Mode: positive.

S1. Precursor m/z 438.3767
{421.352: 4; 410.270: 3; 239.148: 73 [C10H23O6+]; 195.121: 5 [C8H19O5+]; 177.111: 12; 151.096: 5 [C6H15O4+]; 133.085: 65; 130.086: 3; 107.070: 3; 95.085: 2; 89.059: 100; 85.101: 4 [C6H13+]; 83.085: 2; 71.085: 8 [C5H11+]; 57.070: 7 [C4H9+]}
What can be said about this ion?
C23H52NO6+; most likely C23H48O6 as [M+NH4]+. No structure assigned. (p = 0.90). Retention time: 12.4 min.
Structure candidates for C23H48O6 [M+NH4]+, most likely first: 2-[2-[2-[2-(2-tridecoxyethoxy)ethoxy]ethoxy]ethoxy]ethanol, CCCCCCCCCCCCCOCCOCCOCCOCCOCCO: 0.20 | CCCCCCCCCCCC(C)OCCOCCOCCOCCOCCO (in silico): 0.11 | not listed: 0.69

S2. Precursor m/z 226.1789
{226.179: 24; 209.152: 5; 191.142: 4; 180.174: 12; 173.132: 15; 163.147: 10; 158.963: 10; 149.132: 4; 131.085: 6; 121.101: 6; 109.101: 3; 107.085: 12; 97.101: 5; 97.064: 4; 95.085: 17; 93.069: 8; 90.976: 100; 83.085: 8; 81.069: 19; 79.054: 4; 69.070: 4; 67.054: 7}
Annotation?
Ion formula probably C13H24NO2+. Retention time: 12.5 min.

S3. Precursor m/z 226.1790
{226.179: 33 [C13H24NO2+ precursor]; 209.153: 8 [C13H21O2+ loss of NH3]; 191.142: 7 [C13H19O+ loss of H2O + NH3]; 180.174: 18 [C12H22N+ loss of CH2O2]; 173.132: 23 [C13H17+ loss of 2 H2O + NH3]; 163.147: 15 [C12H19+ loss of CH5NO2]; 158.963: 8; 149.132: 6 [C11H17+ loss of C2H7NO2]; 131.085: 10 [C10H11+ loss of C3H13NO2]; 121.101: 11 [C9H13+]; 111.080: 5 [C7H11O+]; 109.101: 5 [C8H13+]; 107.085: 16 [C8H11+]; 97.101: 7 [C7H13+]; 95.085: 25 [C7H11+]; 93.069: 11 [C7H9+]; 90.976: 100; 83.085: 14 [C6H11+]; 81.069: 28 [C6H9+]; 79.054: 5 [C6H7+]; 69.070: 6 [C5H9+]; 67.054: 12 [C5H7+]}
What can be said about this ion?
Ion formula probably C13H24NO2+. (p = 0.88). Retention time: 12.4 min.

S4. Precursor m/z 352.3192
{352.319: 25 [C22H42NO2+ precursor]; 335.293: 100 [C22H39O2+ loss of NH3]; 317.282: 16 [C22H37O+ loss of H2O + NH3]; 161.132: 7 [C12H17+]; 149.131: 7 [C11H17+]; 141.127: 8 [C9H17O+]; 137.132: 15 [C10H17+]; 135.116: 12 [C10H15+]; 123.116: 30 [C9H15+]; 121.100: 15 [C9H13+]; 109.101: 51 [C8H13+]; 107.085: 11 [C8H11+]; 97.101: 19 [C7H13+]; 95.085: 78 [C7H11+]; 93.069: 11 [C7H9+]; 83.085: 24 [C6H11+]; 81.069: 72 [C6H9+]; 71.085: 12 [C5H11+]; 69.070: 19 [C5H9+]; 67.054: 40 [C5H7+]; 57.070: 17 [C4H9+]; 55.054: 8 [C4H7+]}
What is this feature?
Tentatively the lipid FA 22:3 (C22H38O2, [M+NH4]+). (p = 0.51). Retention time: 12.4 min.

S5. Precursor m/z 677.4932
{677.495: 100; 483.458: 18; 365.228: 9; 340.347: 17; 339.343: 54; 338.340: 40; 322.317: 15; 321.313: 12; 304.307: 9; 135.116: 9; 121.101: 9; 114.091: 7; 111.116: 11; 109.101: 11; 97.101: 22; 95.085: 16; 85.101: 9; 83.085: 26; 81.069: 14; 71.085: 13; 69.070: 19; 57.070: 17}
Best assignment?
Low-mass fragments fit 135.116 C10H15+, 121.101 C9H13+, 114.091 C6H12NO+, 111.116 C8H15+, 109.101 C8H13+, 97.101 C7H13+, 95.085 C7H11+, 85.101 C6H13+, 83.085 C6H11+, 81.069 C6H9+, 71.085 C5H11+, 69.070 C5H9+, 57.070 C4H9+. Retention time: 12.3 min.

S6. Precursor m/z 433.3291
{167.033: 4; 149.023: 70 [C8H5O3+]; 141.163: 4; 141.127: 2; 127.148: 4 [C9H19+]; 99.116: 5 [C7H15+]; 85.101: 81 [C6H13+]; 81.070: 2; 71.085: 100 [C5H11+]; 57.070: 54 [C4H9+]}
Which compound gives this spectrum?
C27H45O4+; most likely C27H44O4 as [M+H]+. No structure assigned. (p = 0.92). Retention time: 12.4 min.
Structure candidates for C27H44O4 [M+H]+, most likely first: CC(C)CCCCCCCOC(=O)c1ccccc1C(=O)OCCCCCCC(C)C: 0.14 | 2-O-decyl 1-O-nonyl benzene-1,2-dicarboxylate, CCCCCCCCCCOC(=O)c1ccccc1C(=O)OCCCCCCCCC: 0.09 | not listed: 0.77

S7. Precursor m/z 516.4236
{467.370: 4 [C28H51O5+ loss of CH7NO]; 313.272: 100 [C19H37O3+]; 297.277: 46 [C19H37O2+]; 243.158: 30 [C13H23O4+]; 239.235: 3; 203.127: 3; 125.095: 5 [C8H13O+]; 123.116: 3; 109.100: 6 [C8H13+]; 97.101: 4; 95.085: 6 [C7H11+]; 85.101: 6 [C6H13+]; 83.085: 5 [C6H11+]; 81.070: 4 [C6H9+]; 71.085: 9 [C5H11+]; 69.070: 3; 67.054: 3; 57.070: 9 [C4H9+]}
What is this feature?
Ion formula probably C29H58NO6+. Retention time: 12.5 min.

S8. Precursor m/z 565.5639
{565.563: 23 [C36H73N2O2+ precursor]; 327.335: 25 [C20H43N2O+]; 310.309: 95 [C20H40NO+]; 309.325: 27 [C20H41N2+]; 299.304: 25 [C18H39N2O+]; 282.278: 100 [C18H36NO+]; 281.294: 27 [C18H37N2+]; 175.132: 2; 117.090: 4 [C6H13O2+]; 109.101: 2; 95.085: 3; 83.085: 2; 81.069: 3; 71.085: 3; 59.049: 11 [C3H7O+]; 57.070: 2}
What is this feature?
[M+H]+ of C36H72N2O2; probably N-[2-(hexadecanoylamino)ethyl]octadecanamide, CCCCCCCCCCCCCCCCCC(=O)NCCNC(=O)CCCCCCCCCCCCCCC or a near isomer. (p = 0.72). Retention time: 12.4 min.
Structure candidates for C36H72N2O2 [M+H]+, most likely first: N-[2-(hexadecanoylamino)ethyl]octadecanamide, CCCCCCCCCCCCCCCCCC(=O)NCCNC(=O)CCCCCCCCCCCCCCC: 0.72 | not listed: 0.28

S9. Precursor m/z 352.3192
{352.319: 26 [C22H42NO2+ precursor]; 335.292: 100 [C22H39O2+ loss of NH3]; 317.282: 17 [C22H37O+ loss of H2O + NH3]; 149.132: 7 [C11H17+]; 141.127: 8 [C9H17O+]; 137.132: 13 [C10H17+]; 135.116: 13 [C10H15+]; 123.116: 27 [C9H15+]; 121.101: 14 [C9H13+]; 109.101: 48 [C8H13+]; 107.085: 9 [C8H11+]; 97.101: 19 [C7H13+]; 95.085: 69 [C7H11+]; 93.069: 7 [C7H9+]; 83.085: 22 [C6H11+]; 81.069: 68 [C6H9+]; 79.054: 7 [C6H7+]; 71.085: 11 [C5H11+]; 69.070: 18 [C5H9+]; 67.054: 39 [C5H7+]; 57.070: 15 [C4H9+]; 55.054: 8 [C4H7+]}
Annotation?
Tentatively the lipid FA 22:3 (C22H38O2, [M+NH4]+). (p = 0.51). Retention time: 12.5 min.

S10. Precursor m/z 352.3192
{352.319: 26 [C22H42NO2+ precursor]; 335.293: 100 [C22H39O2+ loss of NH3]; 317.282: 17 [C22H37O+ loss of H2O + NH3]; 151.147: 7 [C11H19+]; 149.132: 9 [C11H17+]; 141.127: 8 [C9H17O+]; 137.132: 14 [C10H17+]; 135.116: 11 [C10H15+]; 123.116: 30 [C9H15+]; 121.101: 16 [C9H13+]; 109.101: 45 [C8H13+]; 107.085: 10 [C8H11+]; 97.101: 17 [C7H13+]; 95.085: 71 [C7H11+]; 93.070: 8 [C7H9+]; 83.085: 21 [C6H11+]; 81.069: 63 [C6H9+]; 71.085: 9 [C5H11+]; 69.070: 19 [C5H9+]; 67.054: 38 [C5H7+]; 57.070: 16 [C4H9+]; 55.054: 7 [C4H7+]}
Annotation?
Tentatively the lipid FA 22:3 (C22H38O2, [M+NH4]+). (p = 0.51). Retention time: 12.3 min.

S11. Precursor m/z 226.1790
{226.179: 38 [C13H24NO2+ precursor]; 209.152: 9 [C13H21O2+ loss of NH3]; 191.142: 8 [C13H19O+ loss of H2O + NH3]; 180.174: 20 [C12H22N+ loss of CH2O2]; 173.132: 27 [C13H17+ loss of 2 H2O + NH3]; 163.147: 18 [C12H19+ loss of CH5NO2]; 158.963: 9; 149.132: 7 [C11H17+ loss of C2H7NO2]; 147.116: 6 [C11H15+ loss of C2H9NO2]; 131.085: 12 [C10H11+ loss of C3H13NO2]; 121.101: 13 [C9H13+]; 109.101: 6 [C8H13+]; 107.085: 20 [C8H11+]; 97.101: 8 [C7H13+]; 97.064: 7 [C6H9O+]; 95.085: 29 [C7H11+]; 93.069: 12 [C7H9+]; 90.976: 100; 83.085: 14 [C6H11+]; 81.069: 32 [C6H9+]; 69.070: 6 [C5H9+]; 67.054: 12 [C5H7+]}
Best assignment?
Ion formula probably C13H24NO2+. (p = 0.88). Retention time: 12.2 min.

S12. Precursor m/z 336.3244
{336.325: 74 [C22H42NO+ precursor]; 319.298: 96 [C22H39O+ loss of NH3]; 301.287: 43 [C22H37+ loss of H2O + NH3]; 151.096: 43; 135.116: 23 [C10H15+]; 133.101: 22 [C10H13+]; 123.116: 34 [C9H15+]; 121.101: 36 [C9H13+]; 111.116: 23 [C8H15+]; 109.101: 68 [C8H13+]; 107.085: 18 [C8H11+]; 100.075: 17 [C5H10NO+]; 97.101: 51 [C7H13+]; 95.085: 100 [C7H11+]; 89.059: 50; 83.085: 67 [C6H11+]; 81.069: 84 [C6H9+]; 71.085: 25 [C5H11+]; 69.070: 57 [C5H9+]; 67.054: 41 [C5H7+]; 57.070: 27 [C4H9+]; 55.054: 20 [C4H7+]}
What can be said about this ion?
Tentatively the lipid FA 22:2 amide (C22H41NO, [M+H]+). (p = 0.61). Retention time: 12.4 min.

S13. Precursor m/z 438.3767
{421.351: 4; 239.148: 74 [C10H23O6+]; 195.121: 5 [C8H19O5+]; 177.111: 10; 151.096: 6 [C6H15O4+]; 133.085: 64; 107.070: 2; 89.059: 100; 85.101: 4 [C6H13+]; 71.903: 7; 71.085: 6 [C5H11+]; 57.070: 8 [C4H9+]}
Which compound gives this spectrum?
C23H52NO6+; most likely C23H48O6 as [M+NH4]+. No structure assigned. Class: Organooxygen compounds. (p = 0.89). Retention time: 12.5 min.
Structure candidates for C23H48O6 [M+NH4]+, most likely first: 2-[2-[2-[2-(2-tridecoxyethoxy)ethoxy]ethoxy]ethoxy]ethanol, CCCCCCCCCCCCCOCCOCCOCCOCCOCCO: 0.20 | CCCCCCCCCCCC(C)OCCOCCOCCOCCOCCO (in silico): 0.11 | not listed: 0.69

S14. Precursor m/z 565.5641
{565.563: 24 [C36H73N2O2+ precursor]; 327.335: 27 [C20H43N2O+]; 310.309: 100 [C20H40NO+]; 309.325: 31 [C20H41N2+]; 299.304: 27 [C18H39N2O+]; 282.278: 99 [C18H36NO+]; 281.294: 30 [C18H37N2+]; 95.085: 3; 81.069: 3; 59.049: 2; 57.070: 2}
What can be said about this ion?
[M+H]+ of C36H72N2O2; probably N-[2-(hexadecanoylamino)ethyl]octadecanamide, CCCCCCCCCCCCCCCCCC(=O)NCCNC(=O)CCCCCCCCCCCCCCC or a near isomer. Class: Fatty Acyls. (p = 0.73). Retention time: 12.5 min.
Structure candidates for C36H72N2O2 [M+H]+, most likely first: N-[2-(hexadecanoylamino)ethyl]octadecanamide, CCCCCCCCCCCCCCCCCC(=O)NCCNC(=O)CCCCCCCCCCCCCCC: 0.73 | not listed: 0.27

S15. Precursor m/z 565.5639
{565.561: 22 [C36H73N2O2+ precursor]; 339.287: 4; 327.335: 25 [C20H43N2O+]; 310.309: 98 [C20H40NO+]; 309.325: 29 [C20H41N2+]; 299.304: 27 [C18H39N2O+]; 282.278: 100 [C18H36NO+]; 281.294: 29 [C18H37N2+]; 109.101: 2; 95.085: 3; 83.085: 2; 81.069: 3; 72.026: 3; 71.085: 2}
What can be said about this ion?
[M+H]+ of C36H72N2O2; probably N-[2-(hexadecanoylamino)ethyl]octadecanamide, CCCCCCCCCCCCCCCCCC(=O)NCCNC(=O)CCCCCCCCCCCCCCC or a near isomer. (p = 0.73). Retention time: 12.2 min.
Structure candidates for C36H72N2O2 [M+H]+, most likely first: N-[2-(hexadecanoylamino)ethyl]octadecanamide, CCCCCCCCCCCCCCCCCC(=O)NCCNC(=O)CCCCCCCCCCCCCCC: 0.73 | not listed: 0.27

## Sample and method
Listed for the study as a whole: environmental samples, Synechococcus
MS platform: Q Exactive Plus
Preparation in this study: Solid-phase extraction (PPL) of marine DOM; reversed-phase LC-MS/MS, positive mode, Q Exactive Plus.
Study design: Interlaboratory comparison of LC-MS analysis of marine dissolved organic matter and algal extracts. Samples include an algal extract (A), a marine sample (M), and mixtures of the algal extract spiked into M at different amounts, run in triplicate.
Method: positive mode MS2, Q Exactive Plus
Material: algal extract
Project: DOM Inter-Laboratory-LCMS-2021-Lab030
Repository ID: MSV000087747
